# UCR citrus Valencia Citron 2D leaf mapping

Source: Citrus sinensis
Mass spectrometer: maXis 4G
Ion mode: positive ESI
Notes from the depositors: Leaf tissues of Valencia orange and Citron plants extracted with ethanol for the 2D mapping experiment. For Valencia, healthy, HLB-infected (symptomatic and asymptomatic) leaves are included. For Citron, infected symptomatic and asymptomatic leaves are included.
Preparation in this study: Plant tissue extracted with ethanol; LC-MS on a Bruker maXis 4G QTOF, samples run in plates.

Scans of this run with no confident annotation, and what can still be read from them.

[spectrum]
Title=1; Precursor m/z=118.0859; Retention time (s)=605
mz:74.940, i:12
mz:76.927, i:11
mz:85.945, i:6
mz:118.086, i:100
Composition C5H12NO2+; not identified further.

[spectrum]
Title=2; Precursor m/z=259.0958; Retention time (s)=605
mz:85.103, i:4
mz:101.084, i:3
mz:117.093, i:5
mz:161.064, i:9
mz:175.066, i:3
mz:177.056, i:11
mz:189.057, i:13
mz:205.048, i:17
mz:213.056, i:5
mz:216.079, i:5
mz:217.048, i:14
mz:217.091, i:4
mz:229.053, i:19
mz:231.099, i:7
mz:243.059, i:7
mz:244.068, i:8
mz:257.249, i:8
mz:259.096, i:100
Composition C15H15O4+; not identified further.

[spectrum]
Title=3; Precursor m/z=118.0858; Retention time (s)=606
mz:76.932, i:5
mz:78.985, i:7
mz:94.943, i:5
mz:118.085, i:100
Composition C5H12NO2+; not identified further.

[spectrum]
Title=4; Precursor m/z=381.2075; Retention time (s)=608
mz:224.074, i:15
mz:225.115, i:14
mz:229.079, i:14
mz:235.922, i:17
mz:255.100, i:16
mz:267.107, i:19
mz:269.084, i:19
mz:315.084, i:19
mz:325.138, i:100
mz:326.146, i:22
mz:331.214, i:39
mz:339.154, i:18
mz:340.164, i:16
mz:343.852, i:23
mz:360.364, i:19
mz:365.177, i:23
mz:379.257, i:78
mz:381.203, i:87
Composition C24H29O4+; not identified further. This scan alone may not settle the call. Some main peaks are unassigned, so the spectrum may be mixed.

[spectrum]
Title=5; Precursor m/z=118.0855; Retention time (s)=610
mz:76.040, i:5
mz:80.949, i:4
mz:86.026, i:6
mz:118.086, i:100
Composition C5H12NO2+; not identified further. This scan alone may not settle the call.

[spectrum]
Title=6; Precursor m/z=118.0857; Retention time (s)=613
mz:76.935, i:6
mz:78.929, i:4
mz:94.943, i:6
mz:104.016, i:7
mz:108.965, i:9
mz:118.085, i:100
Tentative composition C5H12NO2+.

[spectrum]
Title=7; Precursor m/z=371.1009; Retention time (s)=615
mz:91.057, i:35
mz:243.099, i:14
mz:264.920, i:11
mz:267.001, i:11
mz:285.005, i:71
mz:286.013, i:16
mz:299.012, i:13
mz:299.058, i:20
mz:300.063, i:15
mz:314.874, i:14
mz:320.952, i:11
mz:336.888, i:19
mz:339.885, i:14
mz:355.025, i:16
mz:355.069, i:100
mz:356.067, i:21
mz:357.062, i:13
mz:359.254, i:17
Likely siloxane background ion. This scan alone may not settle the call.

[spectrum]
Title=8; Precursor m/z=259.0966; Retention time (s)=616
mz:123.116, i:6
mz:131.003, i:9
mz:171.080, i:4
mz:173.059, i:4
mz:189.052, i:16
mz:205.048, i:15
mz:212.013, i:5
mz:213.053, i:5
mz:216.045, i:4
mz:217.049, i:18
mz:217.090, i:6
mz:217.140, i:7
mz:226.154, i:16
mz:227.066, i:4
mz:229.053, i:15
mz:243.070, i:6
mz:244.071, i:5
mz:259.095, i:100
Composition C15H15O4+; not identified further.

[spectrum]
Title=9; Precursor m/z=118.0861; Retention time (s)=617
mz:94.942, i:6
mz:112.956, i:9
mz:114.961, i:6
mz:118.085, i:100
Tentative composition C5H12NO2+.

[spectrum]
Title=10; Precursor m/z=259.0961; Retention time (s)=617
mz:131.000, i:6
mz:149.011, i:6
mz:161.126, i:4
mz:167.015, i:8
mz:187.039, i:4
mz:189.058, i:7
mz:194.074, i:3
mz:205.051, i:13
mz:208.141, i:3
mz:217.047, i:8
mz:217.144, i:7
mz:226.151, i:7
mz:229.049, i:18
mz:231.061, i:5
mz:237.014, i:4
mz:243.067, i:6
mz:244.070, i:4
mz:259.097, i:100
Composition C15H15O4+; not identified further.

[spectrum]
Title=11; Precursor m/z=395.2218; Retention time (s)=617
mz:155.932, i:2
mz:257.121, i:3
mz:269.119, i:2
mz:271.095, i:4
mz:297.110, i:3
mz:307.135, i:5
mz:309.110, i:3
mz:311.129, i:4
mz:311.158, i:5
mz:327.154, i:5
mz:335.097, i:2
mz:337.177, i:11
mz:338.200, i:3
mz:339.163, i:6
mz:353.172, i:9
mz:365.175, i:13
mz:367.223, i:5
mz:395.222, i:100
Tentative composition C25H31O4+. This scan alone may not settle the call.

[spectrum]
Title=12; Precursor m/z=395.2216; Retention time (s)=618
mz:207.073, i:1
mz:227.105, i:2, annotation:C15H15O2+ (C10H16O2 lost)
mz:229.084, i:1
mz:257.120, i:2
mz:265.087, i:1, annotation:C17H13O3+ (C8H18O lost)
mz:295.132, i:2, annotation:C19H19O3+ (C6H12O lost)
mz:307.134, i:4
mz:309.107, i:1
mz:325.177, i:2, annotation:C21H25O3+ (C4H6O lost)
mz:337.180, i:7, annotation:C22H25O3+ (C3H6O lost)
mz:338.185, i:2
mz:339.150, i:2
mz:353.171, i:2
mz:365.172, i:10, annotation:C23H25O4+ (C2H6 lost)
mz:366.172, i:3
mz:367.224, i:7, annotation:C24H31O3+ (CO lost)
mz:380.199, i:1, annotation:C24H28O4+•
mz:395.222, i:100, annotation:C25H31O4+ (precursor)
Tentative composition C25H31O4+. This scan alone may not settle the call.

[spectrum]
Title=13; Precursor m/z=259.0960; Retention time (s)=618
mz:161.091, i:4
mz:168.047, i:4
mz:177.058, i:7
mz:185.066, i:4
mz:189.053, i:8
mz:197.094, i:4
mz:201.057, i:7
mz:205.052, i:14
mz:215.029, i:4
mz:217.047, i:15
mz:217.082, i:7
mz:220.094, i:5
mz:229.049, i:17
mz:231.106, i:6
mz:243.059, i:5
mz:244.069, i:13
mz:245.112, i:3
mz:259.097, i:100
Composition C15H15O4+; not identified further.

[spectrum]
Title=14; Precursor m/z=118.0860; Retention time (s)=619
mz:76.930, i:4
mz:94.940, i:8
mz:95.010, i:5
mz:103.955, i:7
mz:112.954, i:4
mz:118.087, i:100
Tentative composition C5H12NO2+. This scan alone may not settle the call.

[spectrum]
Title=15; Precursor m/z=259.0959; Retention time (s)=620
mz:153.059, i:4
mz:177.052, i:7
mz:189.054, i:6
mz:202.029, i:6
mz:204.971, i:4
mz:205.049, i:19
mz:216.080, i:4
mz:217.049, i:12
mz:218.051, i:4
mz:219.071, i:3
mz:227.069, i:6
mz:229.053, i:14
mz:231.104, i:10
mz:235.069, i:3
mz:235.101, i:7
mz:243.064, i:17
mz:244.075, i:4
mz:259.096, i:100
C15H15O4+; most likely C15H14O4 as [M+H]+. No structure assigned.

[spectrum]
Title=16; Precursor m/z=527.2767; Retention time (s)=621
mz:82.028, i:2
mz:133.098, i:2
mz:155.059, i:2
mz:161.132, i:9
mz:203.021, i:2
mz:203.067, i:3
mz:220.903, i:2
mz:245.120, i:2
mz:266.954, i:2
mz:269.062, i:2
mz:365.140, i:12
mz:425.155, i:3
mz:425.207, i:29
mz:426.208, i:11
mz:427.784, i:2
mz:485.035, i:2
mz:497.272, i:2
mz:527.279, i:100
Small ions: 161.132 C12H17+, 82.028 C4H4NO+.

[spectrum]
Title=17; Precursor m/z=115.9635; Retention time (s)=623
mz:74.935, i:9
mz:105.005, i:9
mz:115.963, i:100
Likely inorganic or metal-containing ion. This scan alone may not settle the call.

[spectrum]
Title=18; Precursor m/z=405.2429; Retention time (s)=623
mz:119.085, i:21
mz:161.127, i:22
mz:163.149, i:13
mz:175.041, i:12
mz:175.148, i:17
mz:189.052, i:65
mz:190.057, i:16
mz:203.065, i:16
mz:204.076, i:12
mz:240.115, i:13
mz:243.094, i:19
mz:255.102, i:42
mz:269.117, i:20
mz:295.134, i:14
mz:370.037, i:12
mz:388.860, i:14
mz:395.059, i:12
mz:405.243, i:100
Small ions: 119.085 C9H11+.

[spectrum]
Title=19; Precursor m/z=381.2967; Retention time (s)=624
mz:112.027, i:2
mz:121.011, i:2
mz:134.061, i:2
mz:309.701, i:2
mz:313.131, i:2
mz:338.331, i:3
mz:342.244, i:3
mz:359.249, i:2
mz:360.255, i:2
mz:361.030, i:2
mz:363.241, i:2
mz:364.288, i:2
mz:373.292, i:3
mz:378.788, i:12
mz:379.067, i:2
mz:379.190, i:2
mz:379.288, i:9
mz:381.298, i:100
Composition C21H42NaO4+; not identified further. Another ion of the same compound would help confirm this.

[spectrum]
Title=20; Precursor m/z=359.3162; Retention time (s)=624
mz:79.053, i:5
mz:81.069, i:15, annotation:C6H9+
mz:85.102, i:6
mz:95.089, i:12
mz:97.101, i:16, annotation:C7H13+
mz:99.085, i:6
mz:109.100, i:10, annotation:C8H13+
mz:151.145, i:6
mz:153.163, i:19, annotation:C11H21+
mz:165.167, i:6
mz:267.267, i:91, annotation:C18H35O+ (C3H8O3 lost)
mz:268.268, i:17
mz:268.291, i:8
mz:285.282, i:6
mz:303.143, i:6
mz:341.249, i:15
mz:341.304, i:100, annotation:C21H41O3+ (H2O lost)
mz:342.304, i:24
C21H43O4+; most likely C21H42O4 as [M+H]+. No structure assigned. This scan alone may not settle the call.

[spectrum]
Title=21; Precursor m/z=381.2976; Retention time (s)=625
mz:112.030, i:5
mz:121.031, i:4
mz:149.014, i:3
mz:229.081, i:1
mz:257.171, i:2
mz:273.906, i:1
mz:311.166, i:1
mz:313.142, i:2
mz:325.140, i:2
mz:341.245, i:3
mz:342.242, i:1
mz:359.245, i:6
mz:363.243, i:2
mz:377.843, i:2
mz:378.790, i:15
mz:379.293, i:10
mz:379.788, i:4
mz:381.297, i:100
Composition C21H42NaO4+; not identified further. Another ion of the same compound would help confirm this.

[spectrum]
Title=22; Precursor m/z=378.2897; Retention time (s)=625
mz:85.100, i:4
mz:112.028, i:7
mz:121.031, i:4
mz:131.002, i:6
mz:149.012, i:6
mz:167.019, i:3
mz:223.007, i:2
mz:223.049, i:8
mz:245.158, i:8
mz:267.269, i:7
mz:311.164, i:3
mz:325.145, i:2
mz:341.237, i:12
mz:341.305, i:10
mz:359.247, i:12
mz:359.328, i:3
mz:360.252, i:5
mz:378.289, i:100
Small ions: 85.100 C6H13+.

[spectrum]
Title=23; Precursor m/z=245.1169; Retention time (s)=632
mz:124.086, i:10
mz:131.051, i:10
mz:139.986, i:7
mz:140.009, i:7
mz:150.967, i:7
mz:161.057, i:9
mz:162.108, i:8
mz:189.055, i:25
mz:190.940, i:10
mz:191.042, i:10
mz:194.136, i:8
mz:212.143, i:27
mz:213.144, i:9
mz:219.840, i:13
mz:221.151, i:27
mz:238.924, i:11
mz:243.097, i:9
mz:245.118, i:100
Tentative composition C15H17O3+.

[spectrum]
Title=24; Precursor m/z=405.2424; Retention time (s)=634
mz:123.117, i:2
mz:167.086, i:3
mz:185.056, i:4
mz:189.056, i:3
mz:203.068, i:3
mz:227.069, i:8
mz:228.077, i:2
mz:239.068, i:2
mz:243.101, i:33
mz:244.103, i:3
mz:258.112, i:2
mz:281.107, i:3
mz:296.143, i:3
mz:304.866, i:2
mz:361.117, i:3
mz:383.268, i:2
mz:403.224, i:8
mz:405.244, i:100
Small ions: 123.117 C9H15+.

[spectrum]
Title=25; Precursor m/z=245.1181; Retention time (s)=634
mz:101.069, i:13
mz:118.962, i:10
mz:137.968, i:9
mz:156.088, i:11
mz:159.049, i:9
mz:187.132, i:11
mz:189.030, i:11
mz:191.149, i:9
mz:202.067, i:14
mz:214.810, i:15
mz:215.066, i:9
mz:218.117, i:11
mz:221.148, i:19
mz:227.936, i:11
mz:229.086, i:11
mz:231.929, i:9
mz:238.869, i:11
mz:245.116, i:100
Composition C15H17O3+; not identified further. This scan alone may not settle the call. Some main peaks are unassigned, so the spectrum may be mixed.
